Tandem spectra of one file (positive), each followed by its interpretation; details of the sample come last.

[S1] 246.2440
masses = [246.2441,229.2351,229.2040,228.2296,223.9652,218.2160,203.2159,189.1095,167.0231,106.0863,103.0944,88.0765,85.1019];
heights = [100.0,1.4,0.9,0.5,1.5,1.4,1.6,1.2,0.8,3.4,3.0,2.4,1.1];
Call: Ion formula probably C14H32NO2+. It comes off at 3.3 min.

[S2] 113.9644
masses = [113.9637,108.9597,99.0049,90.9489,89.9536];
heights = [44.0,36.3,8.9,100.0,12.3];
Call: Likely inorganic or metal-containing ion. (p = 0.80). It comes off at 3.0 min.

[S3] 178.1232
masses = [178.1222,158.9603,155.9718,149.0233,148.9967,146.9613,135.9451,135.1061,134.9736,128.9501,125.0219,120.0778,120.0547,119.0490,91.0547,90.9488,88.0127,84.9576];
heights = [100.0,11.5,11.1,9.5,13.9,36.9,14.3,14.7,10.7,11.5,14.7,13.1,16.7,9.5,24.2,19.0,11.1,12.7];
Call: Ion formula probably C11H16NO+. A better scan would help confirm this. Much of the strong signal is not assigned to this ion. It comes off at 2.8 min.

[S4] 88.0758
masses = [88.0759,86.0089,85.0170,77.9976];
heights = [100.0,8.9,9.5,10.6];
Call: The ion is C4H10NO+. It comes off at 2.4 min.

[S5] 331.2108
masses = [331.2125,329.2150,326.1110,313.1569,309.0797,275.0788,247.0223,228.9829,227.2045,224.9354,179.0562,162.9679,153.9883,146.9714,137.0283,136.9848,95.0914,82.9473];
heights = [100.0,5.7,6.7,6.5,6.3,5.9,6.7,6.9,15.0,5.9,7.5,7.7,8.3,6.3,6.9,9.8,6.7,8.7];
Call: Unassigned. It comes off at 2.6 min.

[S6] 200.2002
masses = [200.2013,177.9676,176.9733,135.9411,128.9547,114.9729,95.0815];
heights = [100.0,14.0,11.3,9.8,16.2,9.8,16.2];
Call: Ion formula probably C12H26NO+. It comes off at 4.2 min.

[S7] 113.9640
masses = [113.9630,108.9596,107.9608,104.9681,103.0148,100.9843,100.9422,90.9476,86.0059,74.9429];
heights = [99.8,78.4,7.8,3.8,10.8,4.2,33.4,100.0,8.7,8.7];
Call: Probably not a sample metabolite as such: iron adduct ion, FeC2H4NO+. (p = 0.96). It comes off at 2.5 min.

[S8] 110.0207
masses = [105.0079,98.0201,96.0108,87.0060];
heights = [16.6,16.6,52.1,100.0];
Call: Probably not a sample metabolite as such: magnesium adduct ion, MgC2H4N3O+. (p = 0.92). It comes off at 2.9 min.

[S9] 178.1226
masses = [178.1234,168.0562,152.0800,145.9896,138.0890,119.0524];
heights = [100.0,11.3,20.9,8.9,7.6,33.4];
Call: Ion formula probably C11H16NO+. It comes off at 5.1 min.

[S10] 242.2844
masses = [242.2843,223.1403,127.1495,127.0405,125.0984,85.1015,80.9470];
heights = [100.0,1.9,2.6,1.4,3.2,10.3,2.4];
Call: The ion is C16H36N+. A better scan would help confirm this. It comes off at 5.1 min.

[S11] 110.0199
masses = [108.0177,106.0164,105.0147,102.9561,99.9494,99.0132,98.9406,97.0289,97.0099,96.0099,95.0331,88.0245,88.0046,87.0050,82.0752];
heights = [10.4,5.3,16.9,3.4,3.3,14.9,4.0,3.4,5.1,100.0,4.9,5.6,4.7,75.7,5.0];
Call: Probably not a sample metabolite as such: magnesium adduct ion, MgC2H4N3O+. A better scan would help confirm this. (p = 0.90). It comes off at 2.2 min.

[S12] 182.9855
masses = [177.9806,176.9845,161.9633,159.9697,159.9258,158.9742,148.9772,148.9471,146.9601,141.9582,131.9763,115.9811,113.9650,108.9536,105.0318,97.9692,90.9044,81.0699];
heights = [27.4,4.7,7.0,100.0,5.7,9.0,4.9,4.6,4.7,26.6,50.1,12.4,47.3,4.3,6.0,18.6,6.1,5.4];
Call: Likely inorganic or metal-containing ion. (p = 0.80). It comes off at 2.4 min.

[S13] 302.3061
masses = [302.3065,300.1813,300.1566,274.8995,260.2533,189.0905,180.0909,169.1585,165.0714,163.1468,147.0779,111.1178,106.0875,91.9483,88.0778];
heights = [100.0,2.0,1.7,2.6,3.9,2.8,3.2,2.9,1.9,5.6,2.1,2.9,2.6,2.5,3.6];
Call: Ion formula probably C18H40NO2+. It comes off at 4.8 min.

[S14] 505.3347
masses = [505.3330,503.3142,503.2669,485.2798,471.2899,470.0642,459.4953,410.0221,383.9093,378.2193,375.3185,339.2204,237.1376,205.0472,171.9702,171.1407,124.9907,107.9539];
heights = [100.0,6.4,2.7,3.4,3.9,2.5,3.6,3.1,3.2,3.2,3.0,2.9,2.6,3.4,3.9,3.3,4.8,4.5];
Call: Ion formula probably C24H50NaO9+. This ion alone may not settle the call. It comes off at 3.1 min.

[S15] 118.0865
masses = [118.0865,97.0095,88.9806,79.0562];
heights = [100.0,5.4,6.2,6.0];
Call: The ion is C5H12NO2+. It comes off at 2.9 min.

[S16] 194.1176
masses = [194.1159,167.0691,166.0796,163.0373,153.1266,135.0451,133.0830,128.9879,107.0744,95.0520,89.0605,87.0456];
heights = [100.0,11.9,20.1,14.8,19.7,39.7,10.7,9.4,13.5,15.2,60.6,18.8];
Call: Ion formula probably C11H16NO2+. A better scan would help confirm this. It comes off at 5.2 min.

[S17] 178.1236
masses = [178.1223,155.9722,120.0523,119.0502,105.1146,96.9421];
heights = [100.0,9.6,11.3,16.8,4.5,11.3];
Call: Ion formula probably C11H16NO+. A better scan would help confirm this. It comes off at 4.6 min.

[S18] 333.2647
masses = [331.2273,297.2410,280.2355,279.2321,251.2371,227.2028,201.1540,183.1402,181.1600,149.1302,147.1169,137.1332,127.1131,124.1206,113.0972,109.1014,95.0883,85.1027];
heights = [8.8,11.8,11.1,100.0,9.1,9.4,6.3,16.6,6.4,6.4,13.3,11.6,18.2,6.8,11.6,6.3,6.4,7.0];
ann = ["","C18H33O3+ (2 H2O lost)","","C18H31O2+ (3 H2O lost)","C17H31O+ (CH6O4 lost)","","","","","","C11H15+ (C7H22O5 lost)","C10H17+ (C8H20O5 lost)","","","","C8H13+","",""]
Call: Likely formula C18H36O5 ([M+H]+, ion C18H37O5+). A better scan would help confirm this. (p = 0.78). It comes off at 3.4 min.
Candidates for C18H36O5 [M+H]+, with the chance of each: 9,10,12-trihydroxyoctadecanoic acid, CCCCCCC(O)CC(O)C(O)CCCCCCCC(=O)O: 16%; 9,10,13-trihydroxystearic acid, CCCCCC(O)CCC(O)C(O)CCCCCCCC(=O)O: 8%; Isophloionolic acid, O=C(O)CCCCCCCC(O)C(O)CCCCCCCCO: 4%; 10,13,16-trihydroxyoctadecanoic acid, CCC(O)CCC(O)CCC(O)CCCCCCCCC(=O)O: 4%; 9,10,14-trihydroxyoctadecanoic acid, CCCCC(O)CCCC(O)C(O)CCCCCCCC(=O)O: 3%; other: 65%

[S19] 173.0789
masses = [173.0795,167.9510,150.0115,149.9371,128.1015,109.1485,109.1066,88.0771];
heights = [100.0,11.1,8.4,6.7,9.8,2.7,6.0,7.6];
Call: Ion formula probably C6H14NaO4+. This ion alone may not settle the call. It comes off at 4.9 min.

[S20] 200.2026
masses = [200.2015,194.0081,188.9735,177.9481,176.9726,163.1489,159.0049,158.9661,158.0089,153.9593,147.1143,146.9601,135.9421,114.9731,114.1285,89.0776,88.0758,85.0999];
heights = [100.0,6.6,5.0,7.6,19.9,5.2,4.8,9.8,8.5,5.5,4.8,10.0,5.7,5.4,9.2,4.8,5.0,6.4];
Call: No annotation. It comes off at 3.7 min.

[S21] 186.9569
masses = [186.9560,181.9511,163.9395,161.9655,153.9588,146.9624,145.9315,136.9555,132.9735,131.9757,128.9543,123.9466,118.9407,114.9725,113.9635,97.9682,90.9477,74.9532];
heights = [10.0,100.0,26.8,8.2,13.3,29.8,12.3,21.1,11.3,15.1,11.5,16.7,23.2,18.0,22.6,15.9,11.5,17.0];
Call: Likely inorganic or metal-containing ion. (p = 0.80). It comes off at 2.2 min.

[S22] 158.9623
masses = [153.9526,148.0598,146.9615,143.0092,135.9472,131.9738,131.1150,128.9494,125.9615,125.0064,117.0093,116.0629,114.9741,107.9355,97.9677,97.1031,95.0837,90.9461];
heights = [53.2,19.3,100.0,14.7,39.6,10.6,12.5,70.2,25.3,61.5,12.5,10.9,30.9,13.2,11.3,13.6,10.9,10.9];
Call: Likely inorganic or metal-containing ion. (p = 0.80). It comes off at 2.8 min.

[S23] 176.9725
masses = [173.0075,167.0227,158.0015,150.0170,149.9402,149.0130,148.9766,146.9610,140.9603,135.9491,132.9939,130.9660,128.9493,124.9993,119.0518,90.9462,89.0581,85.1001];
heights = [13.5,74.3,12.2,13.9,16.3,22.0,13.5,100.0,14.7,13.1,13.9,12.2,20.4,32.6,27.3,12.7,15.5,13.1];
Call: Ion formula probably CH7O6P2+. A better scan would help confirm this. Much of the strong signal is not assigned to this ion. It comes off at 2.2 min.

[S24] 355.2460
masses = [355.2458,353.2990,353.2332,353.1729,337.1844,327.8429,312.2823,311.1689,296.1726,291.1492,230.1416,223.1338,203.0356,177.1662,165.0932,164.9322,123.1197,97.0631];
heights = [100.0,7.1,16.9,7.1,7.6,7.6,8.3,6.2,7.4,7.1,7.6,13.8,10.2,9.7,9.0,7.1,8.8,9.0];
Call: Ion formula probably C18H36NaO5+. This ion alone may not settle the call. It comes off at 3.5 min.

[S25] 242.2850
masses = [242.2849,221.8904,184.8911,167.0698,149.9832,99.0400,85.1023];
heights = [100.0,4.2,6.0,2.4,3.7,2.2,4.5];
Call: Ion formula probably C16H36N+. It comes off at 4.2 min.

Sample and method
Instrument: maXis
Method: RP C18 LC-MS/MS positive, maXis qTOF
Run type: blank
Project: AMG 500 antibiotics 09222016
